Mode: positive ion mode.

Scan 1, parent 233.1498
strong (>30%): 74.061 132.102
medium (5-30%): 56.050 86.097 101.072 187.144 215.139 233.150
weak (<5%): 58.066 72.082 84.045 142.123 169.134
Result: Likely formula C10H20N2O4 ([M+H]+, ion C10H21N2O4+). Likely class: Carboxylic acids and derivatives. tR 0.5 min.
Chance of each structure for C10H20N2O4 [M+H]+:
  30% Threonylleucine, CC(C)CC(NC(=O)C(N)C(C)O)C(=O)O
  10% Thr-Ile, CCC(C)C(NC(=O)C(N)C(C)O)C(=O)O
  60% not listed
Annotated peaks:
  56.050 C3H6N+
  74.061 C3H8NO+
  86.097 C5H12N+
  101.072 C4H9N2O+
  132.102 C6H14NO2+
  187.144 C9H19N2O2+
  215.139 C10H19N2O3+
  233.150 C10H21N2O4+ precursor

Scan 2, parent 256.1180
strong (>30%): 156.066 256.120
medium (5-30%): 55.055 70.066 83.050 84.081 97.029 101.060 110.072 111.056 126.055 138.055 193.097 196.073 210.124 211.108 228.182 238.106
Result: Likely formula C12H17NO5 ([M+H]+, ion C12H18NO5+). tR 0.4 min.
Annotated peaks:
  55.055 C4H7+
  70.066 C4H8N+
  83.050 C5H7O+
  84.081 C5H10N+
  97.029 C5H5O2+
  101.060 C5H9O2+
  126.055 C6H8NO2+
  138.055 C7H8NO2+
  156.066 C7H10NO3+
  196.073 C10H12O4+•
  256.120 C12H18NO5+ precursor

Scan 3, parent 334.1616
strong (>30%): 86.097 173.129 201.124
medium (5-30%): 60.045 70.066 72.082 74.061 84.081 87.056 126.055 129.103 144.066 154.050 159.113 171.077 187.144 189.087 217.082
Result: Likely formula C13H23N3O7 ([M+H]+, ion C13H24N3O7+). Likely class: Polypeptides. tR 0.4 min.
Chance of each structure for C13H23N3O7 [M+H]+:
  11% Ser-Leu-Asp, CC(C)CC(NC(=O)C(N)CO)C(=O)NC(CC(=O)O)C(=O)O
  3% Ser-Ile-Asp, CCC(C)C(NC(=O)C(N)CO)C(=O)NC(CC(=O)O)C(=O)O
  86% not listed
Annotated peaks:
  60.045 C2H6NO+
  70.066 C4H8N+
  72.082 C4H10N+
  74.061 C3H8NO+
  84.081 C5H10N+
  86.097 C5H12N+
  87.056 C3H7N2O+
  126.055 C6H8NO2+
  129.103 C6H13N2O+
  144.066 C6H10NO3+
  154.050 C7H8NO3+
  159.113 C7H15N2O2+
  171.077 C7H11N2O3+
  173.129 C8H17N2O2+
  187.144 C9H19N2O2+
  189.087 C7H13N2O4+
  201.124 C9H17N2O3+
  217.082 C8H13N2O5+

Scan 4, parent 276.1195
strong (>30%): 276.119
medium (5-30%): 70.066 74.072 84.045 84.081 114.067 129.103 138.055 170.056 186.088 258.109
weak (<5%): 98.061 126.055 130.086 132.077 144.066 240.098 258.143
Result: Best ion formula, uncertain: C10H18N3O6+. Likely class: Carboxylic acids and derivatives. tR 0.3 min.
Annotated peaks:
  70.066 C4H8N+
  84.045 C4H6NO+
  84.081 C5H10N+
  98.061 C5H8NO+
  114.067 C4H8N3O+
  126.055 C6H8NO2+
  129.103 C6H13N2O+
  130.086 C6H12NO2+
  132.077 C4H10N3O2+
  138.055 C7H8NO2+
  144.066 C6H10NO3+
  170.056 C6H8N3O3+
  186.088 C7H12N3O3+
  240.098 C10H14N3O4+
  258.109 C10H16N3O5+
  276.119 C10H18N3O6+ precursor

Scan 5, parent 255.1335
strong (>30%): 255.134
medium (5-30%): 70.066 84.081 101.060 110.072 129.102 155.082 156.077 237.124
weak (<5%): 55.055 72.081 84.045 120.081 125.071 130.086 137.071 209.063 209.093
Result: Best ion formula, uncertain: C12H19N2O4+. A better scan would help confirm this. tR 0.5 min.
Annotated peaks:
  55.055 C4H7+
  70.066 C4H8N+
  72.081 C4H10N+
  84.045 C4H6NO+
  84.081 C5H10N+
  101.060 C5H9O2+
  120.081 C8H10N+
  125.071 C6H9N2O+
  129.102 C6H13N2O+
  130.086 C6H12NO2+
  137.071 C7H9N2O+
  155.082 C7H11N2O2+
  209.093 C10H13N2O3+
  237.124 C12H17N2O3+
  255.134 C12H19N2O4+ precursor

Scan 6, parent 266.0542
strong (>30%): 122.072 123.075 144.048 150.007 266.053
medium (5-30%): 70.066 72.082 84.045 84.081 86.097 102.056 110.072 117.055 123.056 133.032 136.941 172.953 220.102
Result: Small ions: 123.056 C6H7N2O+, 122.072 C6H8N3+, 117.055 C5H9O3+, 86.097 C5H12N+, 84.081 C5H10N+. Possible markers: 84.081 (lysine or pipecolate immonium). tR 0.3 min.

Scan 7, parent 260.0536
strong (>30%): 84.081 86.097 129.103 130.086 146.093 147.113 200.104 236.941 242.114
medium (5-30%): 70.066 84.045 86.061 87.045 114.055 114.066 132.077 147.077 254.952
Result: Small ions: 114.066 C4H8N3O+, 114.055 C5H8NO2+, 87.045 C4H7O2+, 86.061 C4H8NO+, 84.045 C4H6NO+, 70.066 C4H8N+. Possible markers: 84.045 (glutamate or glutamine fragment). tR 0.3 min.

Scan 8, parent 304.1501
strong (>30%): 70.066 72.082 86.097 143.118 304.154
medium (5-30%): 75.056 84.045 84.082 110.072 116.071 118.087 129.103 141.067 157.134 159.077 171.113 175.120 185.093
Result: Small ions: 171.113 C8H15N2O2+, 159.077 C6H11N2O3+, 157.134 C8H17N2O+, 143.118 C7H15N2O+, 141.067 C6H9N2O2+, 129.103 C6H13N2O+, 116.071 C5H10NO2+, 86.097 C5H12N+, 84.082 C5H10N+. Possible markers: 86.097 (leucine or isoleucine immonium), 84.082 (lysine or pipecolate immonium). tR 0.4 min.

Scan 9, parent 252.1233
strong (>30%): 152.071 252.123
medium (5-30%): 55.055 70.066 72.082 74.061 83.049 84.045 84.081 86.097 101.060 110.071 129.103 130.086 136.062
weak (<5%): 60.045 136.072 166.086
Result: Best ion formula, uncertain: C13H18NO4+. tR 0.5 min.
Annotated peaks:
  55.055 C4H7+
  60.045 C2H6NO+
  70.066 C4H8N+
  72.082 C4H10N+
  74.061 C3H8NO+
  83.049 C5H7O+
  84.045 C4H6NO+
  84.081 C5H10N+
  86.097 C5H12N+
  101.060 C5H9O2+
  130.086 C6H12NO2+
  152.071 C8H10NO2+
  166.086 C9H12NO2+
  252.123 C13H18NO4+ precursor

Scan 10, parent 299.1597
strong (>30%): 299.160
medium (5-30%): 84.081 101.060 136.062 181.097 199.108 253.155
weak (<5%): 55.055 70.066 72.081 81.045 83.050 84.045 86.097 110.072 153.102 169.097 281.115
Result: Best ion formula, uncertain: C14H23N2O5+. A better scan would help confirm this. tR 0.4 min.
Annotated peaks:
  55.055 C4H7+
  70.066 C4H8N+
  72.081 C4H10N+
  81.045 C4H5N2+
  83.050 C5H7O+
  84.045 C4H6NO+
  84.081 C5H10N+
  86.097 C5H12N+
  101.060 C5H9O2+
  153.102 C8H13N2O+
  169.097 C8H13N2O2+
  181.097 C9H13N2O2+
  199.108 C9H15N2O3+
  253.155 C13H21N2O3+
  299.160 C14H23N2O5+ precursor

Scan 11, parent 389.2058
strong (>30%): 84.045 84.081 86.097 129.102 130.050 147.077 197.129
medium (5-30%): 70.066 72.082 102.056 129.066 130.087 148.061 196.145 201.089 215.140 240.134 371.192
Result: Small ions: 147.077 C5H11N2O3+, 130.087 C6H12NO2+, 130.050 C5H8NO3+, 129.102 C6H13N2O+, 129.066 C5H9N2O2+, 102.056 C4H8NO2+, 86.097 C5H12N+, 84.081 C5H10N+, 84.045 C4H6NO+, 72.082 C4H10N+, 70.066 C4H8N+. Possible markers: 86.097 (leucine or isoleucine immonium), 84.081 (lysine or pipecolate immonium), 84.045 (glutamate or glutamine fragment). tR 0.5 min.

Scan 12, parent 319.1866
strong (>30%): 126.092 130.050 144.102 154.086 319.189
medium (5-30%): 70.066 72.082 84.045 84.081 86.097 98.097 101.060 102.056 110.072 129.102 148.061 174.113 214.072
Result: Best ion formula, uncertain: C14H27N2O6+. tR 0.5 min.
Annotated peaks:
  70.066 C4H8N+
  72.082 C4H10N+
  84.045 C4H6NO+
  84.081 C5H10N+
  86.097 C5H12N+
  98.097 C6H12N+
  101.060 C5H9O2+
  102.056 C4H8NO2+
  126.092 C7H12NO+
  129.102 C6H13N2O+
  130.050 C5H8NO3+
  144.102 C7H14NO2+
  148.061 C5H10NO4+
  154.086 C8H12NO2+
  174.113 C8H16NO3+
  319.189 C14H27N2O6+ precursor

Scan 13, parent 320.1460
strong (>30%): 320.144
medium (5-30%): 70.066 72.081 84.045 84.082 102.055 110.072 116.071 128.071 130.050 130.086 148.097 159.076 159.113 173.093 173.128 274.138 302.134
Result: Small ions: 159.113 C7H15N2O2+, 148.097 C6H14NO3+, 130.086 C6H12NO2+, 130.050 C5H8NO3+, 128.071 C6H10NO2+, 116.071 C5H10NO2+, 110.072 C5H8N3+, 102.055 C4H8NO2+, 84.082 C5H10N+, 84.045 C4H6NO+, 72.081 C4H10N+. Possible markers: 110.072 (histidine immonium), 84.082 (lysine or pipecolate immonium), 84.045 (glutamate or glutamine fragment). tR 0.4 min.

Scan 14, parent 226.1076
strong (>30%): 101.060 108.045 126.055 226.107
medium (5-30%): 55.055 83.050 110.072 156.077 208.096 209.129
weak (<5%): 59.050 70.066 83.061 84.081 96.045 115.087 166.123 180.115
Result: Likely formula C11H15NO4 ([M+H]+, ion C11H16NO4+). tR 0.4 min.
Annotated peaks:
  55.055 C4H7+
  59.050 C3H7O+
  70.066 C4H8N+
  83.050 C5H7O+
  84.081 C5H10N+
  96.045 C5H6NO+
  101.060 C5H9O2+
  108.045 C6H6NO+
  126.055 C6H8NO2+
  208.096 C11H14NO3+
  226.107 C11H16NO4+ precursor

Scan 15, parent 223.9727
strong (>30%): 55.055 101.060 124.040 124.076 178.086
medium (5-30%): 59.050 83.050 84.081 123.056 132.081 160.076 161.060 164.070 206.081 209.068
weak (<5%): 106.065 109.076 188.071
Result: Unassigned. tR 0.3 min.

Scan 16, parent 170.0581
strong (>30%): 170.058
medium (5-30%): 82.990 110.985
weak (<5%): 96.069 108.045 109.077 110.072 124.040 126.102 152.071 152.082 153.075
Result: Mass differences fit C3H9N to 110.985. Ranked ion formulas (unconfirmed): C4H13NO4P+ (48% of fragment height). tR 0.3 min.

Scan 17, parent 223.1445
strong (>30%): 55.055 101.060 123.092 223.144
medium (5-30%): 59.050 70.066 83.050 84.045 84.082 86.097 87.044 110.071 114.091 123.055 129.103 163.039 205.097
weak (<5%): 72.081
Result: The ion is C12H19N2O2+. A better scan would help confirm this. tR 0.5 min.
Annotated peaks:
  55.055 C4H7+
  59.050 C3H7O+
  70.066 C4H8N+
  72.081 C4H10N+
  83.050 C5H7O+
  84.045 C4H6NO+
  84.082 C5H10N+
  86.097 C5H12N+
  87.044 C4H7O2+
  101.060 C5H9O2+
  114.091 C6H12NO+
  123.055 C6H7N2O+
  123.092 C7H11N2+
  129.103 C6H13N2O+
  223.144 C12H19N2O2+ precursor

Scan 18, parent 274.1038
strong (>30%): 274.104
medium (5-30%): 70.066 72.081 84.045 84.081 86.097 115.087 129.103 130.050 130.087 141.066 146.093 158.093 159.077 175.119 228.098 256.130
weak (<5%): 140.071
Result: Best ion formula, uncertain: C10H16N3O6+. A better scan would help confirm this. tR 0.4 min.
Annotated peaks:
  70.066 C4H8N+
  72.081 C4H10N+
  84.045 C4H6NO+
  84.081 C5H10N+
  86.097 C5H12N+
  115.087 C5H11N2O+
  129.103 C6H13N2O+
  130.050 C5H8NO3+
  130.087 C6H12NO2+
  140.071 C7H10NO2+
  141.066 C6H9N2O2+
  146.093 C5H12N3O2+
  158.093 C6H12N3O2+
  159.077 C6H11N2O3+
  228.098 C9H14N3O4+
  274.104 C10H16N3O6+ precursor

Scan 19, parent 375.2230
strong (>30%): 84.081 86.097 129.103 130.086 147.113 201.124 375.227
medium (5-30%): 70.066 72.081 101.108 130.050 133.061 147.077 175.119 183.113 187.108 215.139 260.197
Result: Ranked ion formulas (unconfirmed): C16H31N4O6+ (100% of fragment height). The first would be C16H30N4O6 as [M+H]+. Assuming C16H31N4O6+: assigned ions: 260.197 C12H26N3O3+, 215.139 C10H19N2O3+, 201.124 C9H17N2O3+, 187.108 C8H15N2O3+, 183.113 C9H15N2O2+, 175.119 C6H15N4O2+, 147.113 C6H15N2O2+, 147.077 C5H11N2O3+, 133.061 C4H9N2O3+, 130.086 C6H12NO2+, 130.050 C5H8NO3+, 129.103 C6H13N2O+, 101.108 C5H13N2+, 86.097 C5H12N+, 84.081 C5H10N+, 72.081 C4H10N+, 70.066 C4H8N+. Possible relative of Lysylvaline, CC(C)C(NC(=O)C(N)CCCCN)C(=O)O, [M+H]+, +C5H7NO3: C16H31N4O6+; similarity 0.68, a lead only. tR 0.4 min.

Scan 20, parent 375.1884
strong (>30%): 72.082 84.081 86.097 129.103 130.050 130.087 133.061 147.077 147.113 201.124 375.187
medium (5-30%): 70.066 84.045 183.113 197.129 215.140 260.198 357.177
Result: [M+H]+ of C15H26N4O7; a weak lead is Asp-Leu-Gln, CC(C)CC(NC(=O)C(N)CC(=O)O)C(=O)NC(CCC(N)=O)C(=O)O or something close to it. tR 0.4 min.
Annotated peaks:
  70.066 C4H8N+
  72.082 C4H10N+
  84.045 C4H6NO+
  84.081 C5H10N+
  86.097 C5H12N+
  129.103 C6H13N2O+
  130.050 C5H8NO3+
  130.087 C6H12NO2+
  133.061 C4H9N2O3+
  147.077 C5H11N2O3+
  147.113 C6H15N2O2+
  183.113 C9H15N2O2+
  197.129 C10H17N2O2+
  201.124 C9H17N2O3+
  215.140 C10H19N2O3+
  260.198 C12H26N3O3+
  357.177 C15H25N4O6+
  375.187 C15H27N4O7+ precursor

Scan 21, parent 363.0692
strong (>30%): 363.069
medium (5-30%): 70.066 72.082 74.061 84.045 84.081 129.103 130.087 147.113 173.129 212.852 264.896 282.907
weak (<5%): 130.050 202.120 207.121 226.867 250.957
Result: Small ions: 147.113 C6H15N2O2+, 130.087 C6H12NO2+, 130.050 C5H8NO3+, 129.103 C6H13N2O+, 84.081 C5H10N+, 84.045 C4H6NO+, 72.082 C4H10N+. Possible markers: 84.081 (lysine or pipecolate immonium), 84.045 (glutamate or glutamine fragment). tR 0.3 min.

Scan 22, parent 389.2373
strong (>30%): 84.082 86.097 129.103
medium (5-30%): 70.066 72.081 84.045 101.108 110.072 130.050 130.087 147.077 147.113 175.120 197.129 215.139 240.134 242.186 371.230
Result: Small ions: 147.113 C6H15N2O2+, 147.077 C5H11N2O3+, 130.087 C6H12NO2+, 130.050 C5H8NO3+, 129.103 C6H13N2O+, 110.072 C5H8N3+, 101.108 C5H13N2+, 86.097 C5H12N+, 84.082 C5H10N+, 84.045 C4H6NO+, 72.081 C4H10N+. Possible markers: 86.097 (leucine or isoleucine immonium), 84.082 (lysine or pipecolate immonium). tR 0.4 min.

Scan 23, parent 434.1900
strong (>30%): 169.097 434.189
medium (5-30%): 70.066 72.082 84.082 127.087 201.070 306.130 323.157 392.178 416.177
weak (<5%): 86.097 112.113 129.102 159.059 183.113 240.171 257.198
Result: Likely formula C17H31N5O4S2 ([M+H]+, ion C17H32N5O4S2+). Likely class: Carboxylic acids and derivatives. tR 0.4 min.
Annotated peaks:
  70.066 C4H8N+
  72.082 C4H10N+
  84.082 C5H10N+
  86.097 C5H12N+
  112.113 C7H14N+
  127.087 C6H11N2O+
  129.102 C6H13N2O+
  159.059 C6H11N2OS+
  169.097 C8H13N2O2+
  183.113 C9H15N2O2+
  240.171 C12H22N3O2+
  257.198 C12H25N4O2+
  323.157 C12H27N4O2S2+
  392.178 C15H30N5O3S2+
  434.189 C17H32N5O4S2+ precursor

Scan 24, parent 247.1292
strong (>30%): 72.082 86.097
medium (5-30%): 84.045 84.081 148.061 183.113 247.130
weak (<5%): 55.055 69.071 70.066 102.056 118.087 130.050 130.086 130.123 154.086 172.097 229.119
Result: Likely Val-Glu, CC(C)C(N)C(=O)NC(CCC(=O)O)C(=O)O or a close isomer (C10H18N2O5, [M+H]+). Likely class: Carboxylic acids and derivatives. tR 0.4 min.
Chance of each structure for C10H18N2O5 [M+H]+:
  71% Val-Glu, CC(C)C(N)C(=O)NC(CCC(=O)O)C(=O)O
  29% not listed
Annotated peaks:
  69.071 C5H9+
  72.082 C4H10N+
  84.045 C4H6NO+
  84.081 C5H10N+
  86.097 C5H12N+
  118.087 C5H12NO2+
  130.050 C5H8NO3+
  148.061 C5H10NO4+
  172.097 C8H14NO3+
  183.113 C9H15N2O2+
  247.130 C10H19N2O5+ precursor

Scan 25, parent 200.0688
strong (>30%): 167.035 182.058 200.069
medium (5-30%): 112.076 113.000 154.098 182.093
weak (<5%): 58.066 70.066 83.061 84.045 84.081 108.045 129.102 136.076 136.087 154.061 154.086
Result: Mass differences fit H2O to 182.058. Small ions: 136.087 C7H10N3+, 136.076 C8H10NO+, 112.076 C6H10NO+, 84.045 C4H6NO+, 83.061 C4H7N2+, 70.066 C4H8N+. tR 0.3 min.

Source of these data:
Source: Homo sapiens
MS platform: Q Exactive
Time: visit T2
Extract: methanol-water (1:1)
Clinical group: rheumatoid arthritis
Material: feces
Method: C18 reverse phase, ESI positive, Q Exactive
Treatment: anti-inflammatory diet
Project: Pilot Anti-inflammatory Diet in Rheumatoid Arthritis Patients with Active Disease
